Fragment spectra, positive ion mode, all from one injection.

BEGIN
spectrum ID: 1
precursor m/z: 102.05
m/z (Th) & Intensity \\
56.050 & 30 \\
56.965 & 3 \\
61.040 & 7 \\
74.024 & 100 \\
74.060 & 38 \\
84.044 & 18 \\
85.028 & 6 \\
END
No formula scored well. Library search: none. RT 1091 s.

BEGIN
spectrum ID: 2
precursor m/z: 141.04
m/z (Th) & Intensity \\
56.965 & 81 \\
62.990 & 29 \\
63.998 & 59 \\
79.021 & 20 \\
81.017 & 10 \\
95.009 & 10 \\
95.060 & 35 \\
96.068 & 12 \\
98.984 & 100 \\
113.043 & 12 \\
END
No formula scored well. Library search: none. RT 1099 s.

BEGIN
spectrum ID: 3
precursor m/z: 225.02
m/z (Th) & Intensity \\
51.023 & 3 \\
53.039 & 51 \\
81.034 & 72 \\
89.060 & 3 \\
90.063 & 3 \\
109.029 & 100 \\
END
Fragments with one fitting formula: 109.029 C6H5O2+, 81.034 C5H5O+. No formula scored well. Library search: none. RT 1102 s.

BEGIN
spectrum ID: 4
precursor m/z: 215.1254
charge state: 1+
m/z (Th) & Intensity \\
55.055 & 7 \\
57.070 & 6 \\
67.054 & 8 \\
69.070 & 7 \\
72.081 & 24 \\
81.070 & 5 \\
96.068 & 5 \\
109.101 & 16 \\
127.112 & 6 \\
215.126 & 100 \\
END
Fragments with one fitting formula: 72.081 C4H10N+, 57.070 C4H9+. No formula scored well. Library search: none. RT 1098 s.

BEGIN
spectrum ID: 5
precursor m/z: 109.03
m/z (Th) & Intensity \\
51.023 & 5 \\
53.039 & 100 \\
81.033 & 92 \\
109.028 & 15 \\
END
Fragments with one fitting formula: 81.033 C5H5O+, 53.039 C4H5+. No formula scored well. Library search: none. RT 1099 s.

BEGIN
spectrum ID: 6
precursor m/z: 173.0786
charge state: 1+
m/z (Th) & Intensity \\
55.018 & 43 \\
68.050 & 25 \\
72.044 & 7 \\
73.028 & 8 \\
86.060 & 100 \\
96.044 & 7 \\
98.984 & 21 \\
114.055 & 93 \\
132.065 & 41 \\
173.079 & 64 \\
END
Fragments with one fitting formula: 132.065 C5H10NO3+, 114.055 C5H8NO2+, 96.044 C5H6NO+, 68.050 C4H6N+. No formula scored well. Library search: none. RT 1100 s.

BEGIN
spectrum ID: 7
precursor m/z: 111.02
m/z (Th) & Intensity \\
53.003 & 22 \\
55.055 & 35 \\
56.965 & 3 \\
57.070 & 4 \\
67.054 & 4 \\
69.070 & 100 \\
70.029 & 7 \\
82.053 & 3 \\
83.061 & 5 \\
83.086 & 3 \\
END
No formula scored well. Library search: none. RT 1094 s.

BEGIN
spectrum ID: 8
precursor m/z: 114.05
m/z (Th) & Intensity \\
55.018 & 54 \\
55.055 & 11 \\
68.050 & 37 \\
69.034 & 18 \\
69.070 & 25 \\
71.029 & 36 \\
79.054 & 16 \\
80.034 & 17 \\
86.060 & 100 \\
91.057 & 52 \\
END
Fragments with one fitting formula: 69.070 C5H9+, 55.055 C4H7+. No formula scored well. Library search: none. RT 1096 s.

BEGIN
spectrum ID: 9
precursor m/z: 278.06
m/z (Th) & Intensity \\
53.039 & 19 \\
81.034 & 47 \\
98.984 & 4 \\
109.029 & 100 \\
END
Fragments with one fitting formula: 109.029 C6H5O2+, 81.034 C5H5O+, 53.039 C4H5+. No formula scored well. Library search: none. RT 1104 s.

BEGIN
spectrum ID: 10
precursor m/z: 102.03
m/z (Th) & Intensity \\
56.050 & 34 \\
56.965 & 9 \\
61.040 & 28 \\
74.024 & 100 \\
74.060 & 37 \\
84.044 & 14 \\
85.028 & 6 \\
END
Fragments with one fitting formula: 85.028 C4H5O2+, 74.024 C2H4NO2+. No formula scored well. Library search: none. RT 1101 s.

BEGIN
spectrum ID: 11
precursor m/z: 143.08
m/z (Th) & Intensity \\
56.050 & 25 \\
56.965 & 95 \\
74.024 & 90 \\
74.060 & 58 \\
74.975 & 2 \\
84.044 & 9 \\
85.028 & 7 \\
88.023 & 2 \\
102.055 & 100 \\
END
Fragments with one fitting formula: 102.055 C4H8NO2+, 85.028 C4H5O2+, 84.044 C4H6NO+, 74.060 C3H8NO+, 74.024 C2H4NO2+, 56.050 C3H6N+. No formula scored well. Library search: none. RT 1098 s.

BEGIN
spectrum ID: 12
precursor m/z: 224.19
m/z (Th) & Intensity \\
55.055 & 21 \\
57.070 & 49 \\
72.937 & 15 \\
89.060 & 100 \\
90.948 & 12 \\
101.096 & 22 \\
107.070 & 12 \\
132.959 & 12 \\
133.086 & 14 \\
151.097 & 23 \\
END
No formula scored well. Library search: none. RT 1092 s.

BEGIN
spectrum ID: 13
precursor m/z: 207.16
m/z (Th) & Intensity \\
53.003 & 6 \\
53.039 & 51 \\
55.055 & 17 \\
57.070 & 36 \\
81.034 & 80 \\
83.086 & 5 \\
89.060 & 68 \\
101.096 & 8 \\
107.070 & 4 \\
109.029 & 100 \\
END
Fragments with one fitting formula: 101.096 C6H13O+, 89.060 C4H9O2+, 57.070 C4H9+. Commonly read as 89.060 (polyethylene glycol unit), though other structures fit. No formula scored well. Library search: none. RT 1101 s.

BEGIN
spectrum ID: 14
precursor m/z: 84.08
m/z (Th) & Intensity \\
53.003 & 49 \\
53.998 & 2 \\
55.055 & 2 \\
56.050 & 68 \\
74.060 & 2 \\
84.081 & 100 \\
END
Fragments with one fitting formula: 56.050 C3H6N+. No formula scored well. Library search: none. RT 1092 s.

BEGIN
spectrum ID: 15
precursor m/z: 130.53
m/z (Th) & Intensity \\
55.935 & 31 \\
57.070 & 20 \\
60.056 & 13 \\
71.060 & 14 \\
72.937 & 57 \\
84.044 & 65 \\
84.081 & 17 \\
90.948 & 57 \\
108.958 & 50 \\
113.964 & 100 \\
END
Likely inorganic or metal-containing ion. (p = 0.80). RT 1091 s.

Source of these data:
MS platform: Q Exactive
This injection: material: metabolite standard mixture 3 (sugars, organic acids, phosphates, nucleotides); method: MS/MS fragmentation, positive mode; run type: standard
Title: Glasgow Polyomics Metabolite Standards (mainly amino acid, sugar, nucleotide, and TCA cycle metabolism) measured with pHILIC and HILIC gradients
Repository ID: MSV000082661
